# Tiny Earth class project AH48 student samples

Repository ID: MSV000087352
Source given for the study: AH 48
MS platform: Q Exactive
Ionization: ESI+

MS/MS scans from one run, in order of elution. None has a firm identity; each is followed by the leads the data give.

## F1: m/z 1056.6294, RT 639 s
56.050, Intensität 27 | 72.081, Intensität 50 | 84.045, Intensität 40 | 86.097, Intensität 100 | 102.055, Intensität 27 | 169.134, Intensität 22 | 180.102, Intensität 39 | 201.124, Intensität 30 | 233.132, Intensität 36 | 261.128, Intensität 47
No formula scored well. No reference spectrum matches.

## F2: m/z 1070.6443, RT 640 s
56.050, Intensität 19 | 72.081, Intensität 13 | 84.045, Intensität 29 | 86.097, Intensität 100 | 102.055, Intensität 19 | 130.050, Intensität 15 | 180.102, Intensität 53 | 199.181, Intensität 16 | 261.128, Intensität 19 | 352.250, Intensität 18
Ion formula probably C52H92N7O14S+.
Peaks: 56.050 = C3H6N+ | 72.081 = C4H10N+ | 84.045 = C4H6NO+ | 86.097 = C5H12N+ | 102.055 = C4H8NO2+ | 130.050 = C5H8NO3+ | 199.181 = C11H23N2O+

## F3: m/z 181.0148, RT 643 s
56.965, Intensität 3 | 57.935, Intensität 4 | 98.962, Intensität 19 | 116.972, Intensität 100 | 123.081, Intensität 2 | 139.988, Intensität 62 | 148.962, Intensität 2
Likely inorganic or metal-containing ion.

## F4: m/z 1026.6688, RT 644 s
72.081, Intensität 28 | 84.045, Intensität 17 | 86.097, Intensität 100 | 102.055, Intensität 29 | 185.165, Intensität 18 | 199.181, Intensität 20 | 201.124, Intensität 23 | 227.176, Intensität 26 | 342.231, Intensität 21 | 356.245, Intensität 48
Ion formula probably C51H92N7O14+. This ion alone may not settle the call.
Peaks: 72.081 = C4H10N+ | 84.045 = C4H6NO+ | 86.097 = C5H12N+ | 102.055 = C4H8NO2+ | 185.165 = C10H21N2O+ | 199.181 = C11H23N2O+ | 201.124 = C9H17N2O3+ | 227.176 = C12H23N2O2+

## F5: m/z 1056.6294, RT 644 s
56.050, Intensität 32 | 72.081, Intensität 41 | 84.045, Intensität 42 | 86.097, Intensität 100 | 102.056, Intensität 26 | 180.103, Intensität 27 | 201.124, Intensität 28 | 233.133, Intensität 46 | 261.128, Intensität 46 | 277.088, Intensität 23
No formula scored well. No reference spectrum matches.

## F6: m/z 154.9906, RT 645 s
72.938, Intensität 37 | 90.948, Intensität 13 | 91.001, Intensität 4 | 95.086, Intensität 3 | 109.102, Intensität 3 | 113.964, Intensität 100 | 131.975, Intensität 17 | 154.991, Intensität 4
Likely inorganic or metal-containing ion.

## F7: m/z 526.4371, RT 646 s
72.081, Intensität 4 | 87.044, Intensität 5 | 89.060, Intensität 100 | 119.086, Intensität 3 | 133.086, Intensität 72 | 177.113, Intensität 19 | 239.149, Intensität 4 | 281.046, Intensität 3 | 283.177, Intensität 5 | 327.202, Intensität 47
No formula scored well. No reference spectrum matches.

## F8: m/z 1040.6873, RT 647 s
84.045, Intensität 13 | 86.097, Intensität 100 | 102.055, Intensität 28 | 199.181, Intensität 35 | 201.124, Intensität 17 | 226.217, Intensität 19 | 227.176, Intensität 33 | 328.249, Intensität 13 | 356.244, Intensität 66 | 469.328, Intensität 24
[M+H]+ of C52H93N7O14; a weak lead is CCCCCCCCCCCC(O)CC(=O)NC(CCC(=O)O)C(=O)NC(CC(C)C)C(=O)NC(CC(C)C)C(=O)NC(C(=O)NC(CC(=O)O)C(=O)NC(CC(C)C)C(=O)NC(CC(C)C)C(=O)O)C(C)C or something close to it.
Peaks: 84.045 = C4H6NO+ | 86.097 = C5H12N+ | 102.055 = C4H8NO2+ | 199.181 = C11H23N2O+ | 201.124 = C9H17N2O3+ | 226.217 = C14H28NO+ | 227.176 = C12H23N2O2+
Chance of each structure for C52H93N7O14 [M+H]+: CC(C)CCCCCCCCC(O)CC(=O)NC(CCC(=O)O)C(=O)NC(CC(C)C)C(=O)NC(CC(C)C)C(=O)NC(C(=O)NC(CC(=O)O)C(=O)NC(CC(C)C)C(=O)NC(CC(C)C)C(=O)O)C(C)C: 14% | Gageostatin A, CCC(C)CCCCCCCC(O)CC(=O)NC(CCC(=O)O)C(=O)NC(CC(C)C)C(=O)NC(CC(C)C)C(=O)NC(C(=O)NC(CC(=O)O)C(=O)NC(CC(C)C)C(=O)NC(CC(C)C)C(=O)O)C(C)C: 8% | CCCCCCCCCCCC(O)CC(=O)NC(CCC(=O)O)C(=O)NC(CC(C)C)C(=O)NC(CC(C)C)C(=O)NC(C(=O)NC(CC(=O)O)C(=O)NC(CC(C)C)C(=O)NC(CC(C)C)C(=O)O)C(C)C: 7% | something else: 71%
